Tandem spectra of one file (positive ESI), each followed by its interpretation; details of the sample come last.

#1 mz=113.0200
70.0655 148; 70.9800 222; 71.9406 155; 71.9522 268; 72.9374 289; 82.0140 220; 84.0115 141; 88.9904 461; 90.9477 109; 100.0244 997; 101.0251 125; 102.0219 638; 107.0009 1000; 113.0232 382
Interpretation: Unassigned. Elutes at 13 s.

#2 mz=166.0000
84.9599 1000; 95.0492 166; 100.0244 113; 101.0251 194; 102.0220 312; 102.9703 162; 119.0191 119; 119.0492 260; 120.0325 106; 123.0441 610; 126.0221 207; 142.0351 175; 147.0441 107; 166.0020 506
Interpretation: No confident match or formula. Elutes at 15 s.

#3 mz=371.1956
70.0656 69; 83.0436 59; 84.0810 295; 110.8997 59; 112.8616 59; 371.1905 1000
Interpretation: By mass alone: 84.0810 C5H10N+, 70.0656 C4H8N+. Often a marker: 84.0810 (lysine or pipecolate immonium), 70.0656 (proline immonium); isomers are possible. Elutes at 39 s.

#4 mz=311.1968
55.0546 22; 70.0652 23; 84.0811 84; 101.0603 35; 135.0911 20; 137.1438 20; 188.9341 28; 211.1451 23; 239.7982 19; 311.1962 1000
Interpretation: By mass alone: 101.0603 C5H9O2+, 84.0811 C5H10N+, 70.0652 C4H8N+, 55.0546 C4H7+. Often a marker: 84.0811 (lysine or pipecolate immonium), 70.0652 (proline immonium); isomers are possible. Elutes at 40 s.

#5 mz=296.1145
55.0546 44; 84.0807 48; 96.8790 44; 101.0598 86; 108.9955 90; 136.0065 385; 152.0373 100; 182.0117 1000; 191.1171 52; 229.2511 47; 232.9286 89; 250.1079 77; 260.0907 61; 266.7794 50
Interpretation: Likely formula C11H21NO6S ([M+H]+, ion C11H22NO6S+). Estimated probability 0.86. Elutes at 94 s.
Annotated peaks: 55.0546 C4H7+ | 84.0807 C5H10N+ | 101.0598 C5H9O2+ | 108.9955 C2H5O3S+ | 136.0065 C3H6NO3S+ | 152.0373 C4H10NO3S+ | 182.0117 C4H8NO5S+
Possible structures for C11H21NO6S [M+H]+ (probability): CCCCCC(=O)CC(NCCS(=O)(=O)O)C(=O)O (in silico), p=0.19 | none of these, p=0.81

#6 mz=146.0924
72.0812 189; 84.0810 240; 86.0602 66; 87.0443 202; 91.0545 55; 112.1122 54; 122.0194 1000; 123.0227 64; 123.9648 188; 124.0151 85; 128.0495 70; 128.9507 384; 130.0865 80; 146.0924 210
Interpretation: Best ion formula, uncertain: C5H12N3O2+. This spectrum alone may not be enough to confirm it. Some main peaks are unassigned, so the spectrum may be mixed. Elutes at 152 s.

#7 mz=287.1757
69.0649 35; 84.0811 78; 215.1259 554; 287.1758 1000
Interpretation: The ion is C17H23N2O2+. A better scan would help confirm this. Elutes at 177 s.

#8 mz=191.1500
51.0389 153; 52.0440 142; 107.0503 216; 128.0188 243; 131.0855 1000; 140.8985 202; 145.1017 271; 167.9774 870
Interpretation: Not annotated. Elutes at 183 s.

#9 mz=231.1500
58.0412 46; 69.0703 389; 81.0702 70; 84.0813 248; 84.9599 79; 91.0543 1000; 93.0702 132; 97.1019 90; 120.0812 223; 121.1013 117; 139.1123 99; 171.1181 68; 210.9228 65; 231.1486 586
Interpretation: Candidate ion formulas, none certain: C14H19N2O+ (82% of fragment height). Top candidate: [M+H]+ of C14H18N2O. If C14H19N2O+: fragments: 139.1123 C9H15O+, 121.1013 C9H13+, 120.0812 C8H10N+, 97.1019 C7H13+, 93.0702 C7H9+, 91.0543 C7H7+, 84.0813 C5H10N+, 81.0702 C6H9+, 69.0703 C5H9+. Elutes at 190 s.

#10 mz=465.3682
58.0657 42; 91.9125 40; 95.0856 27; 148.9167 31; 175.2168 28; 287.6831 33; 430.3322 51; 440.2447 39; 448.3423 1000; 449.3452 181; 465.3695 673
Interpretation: Likely formula C27H48N2O4 ([M+H]+, ion C27H49N2O4+). Estimated probability 0.74. Elutes at 219 s.
Annotated peaks: 58.0657 C3H8N+ | 430.3322 C27H44NO3+ loss of H2O + NH3 | 448.3423 C27H46NO4+ loss of NH3 | 465.3695 precursor
Possible structures for C27H48N2O4 [M+H]+ (probability): CC(CCC(=O)NCCCN)C1CCC2C3C(O)C(O)C4CC(O)CCC4(C)C3CCC12C (in silico), p=0.15 | CC(CCC(=O)NCCCN)C1C(O)CC2C3C(O)CC4CC(O)CCC4(C)C3CCC21C (in silico), p=0.04 | none of these, p=0.81

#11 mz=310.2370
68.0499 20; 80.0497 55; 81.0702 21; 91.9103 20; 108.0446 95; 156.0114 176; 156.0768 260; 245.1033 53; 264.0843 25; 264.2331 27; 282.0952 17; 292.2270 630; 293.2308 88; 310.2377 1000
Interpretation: Best ion formula, uncertain: C18H32NO3+. Another ion of the same compound would help confirm this. Estimated probability 0.55. Elutes at 230 s.
Annotated peaks: 80.0497 C5H6N+ | 108.0446 C6H6NO+ | 264.2331 C17H30NO+ loss of CH2O2 | 292.2270 C18H30NO2+ loss of H2O | 310.2377 precursor

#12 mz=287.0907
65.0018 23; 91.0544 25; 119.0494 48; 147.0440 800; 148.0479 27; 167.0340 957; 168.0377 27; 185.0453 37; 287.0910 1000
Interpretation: Likely Sakuranetin, COc1cc(O)c2c(c1)OC(c1ccc(O)cc1)CC2=O (C16H14O5, [M+H]+). Likely class: Flavonoids. Estimated probability 0.74. Elutes at 233 s.
Annotated peaks: 119.0494 C8H7O+ | 147.0440 C9H7O2+ | 167.0340 C8H7O4+ | 287.0910 precursor
Possible structures for C16H14O5 [M+H]+ (probability): Sakuranetin, COc1cc(O)c2c(c1)OC(c1ccc(O)cc1)CC2=O, p=0.74 | none of these, p=0.26

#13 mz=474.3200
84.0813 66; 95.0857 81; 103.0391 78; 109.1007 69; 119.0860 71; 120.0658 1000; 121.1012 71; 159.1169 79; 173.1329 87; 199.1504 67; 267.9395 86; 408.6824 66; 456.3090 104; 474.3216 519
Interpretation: Best ion formula, uncertain: C28H44NO5+. Estimated probability 0.75. Elutes at 242 s.
Annotated peaks: 84.0813 C5H10N+ | 95.0857 C7H11+ | 103.0391 C4H7O3+ | 109.1007 C8H13+ | 119.0860 C9H11+ | 120.0658 C4H10NO3+ | 121.1012 C9H13+ | 159.1169 C12H15+ | 173.1329 C13H17+ | 474.3216 precursor

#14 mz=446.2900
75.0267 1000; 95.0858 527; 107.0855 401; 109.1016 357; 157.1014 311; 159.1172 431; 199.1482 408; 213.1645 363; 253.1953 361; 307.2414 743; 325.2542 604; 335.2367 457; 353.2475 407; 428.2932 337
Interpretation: The ion is C26H40NO5+. Likely class: Steroids and steroid derivatives. Estimated probability 0.99. Elutes at 251 s.
Annotated peaks: 95.0858 C7H11+ | 107.0855 C8H11+ | 109.1016 C8H13+ | 157.1014 C12H13+ | 159.1172 C12H15+ | 199.1482 C15H19+ | 213.1645 C16H21+ | 253.1953 C19H25+ | 307.2414 C23H31+ | 325.2542 C23H33O+ | 335.2367 C24H31O+ | 353.2475 C24H33O2+ loss of C2H7NO3
Possible structures (probability): Glyco-delta22-omega-muricholic acid, CC(C=CC(=O)NCC(=O)O)C1CCC2C3C(O)C(O)C4CC(O)CCC4(C)C3CCC12C as [M+H-H2O]+, p=0.06 | CC(=CCC(=O)NCC(=O)O)C1CCC2C3C(=O)CC4CC(O)CCC4(C)C3CCC12C as [M+H]+ (in silico), p=0.04 | none of these, p=0.90

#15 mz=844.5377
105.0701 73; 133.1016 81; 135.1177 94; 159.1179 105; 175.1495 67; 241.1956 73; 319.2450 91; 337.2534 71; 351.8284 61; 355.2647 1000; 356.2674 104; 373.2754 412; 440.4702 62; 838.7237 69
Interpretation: By mass alone: 135.1177 C10H15+, 133.1016 C10H13+, 105.0701 C8H9+. Elutes at 275 s.

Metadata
Source: Rattus norvegicus
Acquired on: Q Exactive
Preparation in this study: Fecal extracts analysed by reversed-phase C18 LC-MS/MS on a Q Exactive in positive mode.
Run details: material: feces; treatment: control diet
Project: ONR Primary - Rat - fecal
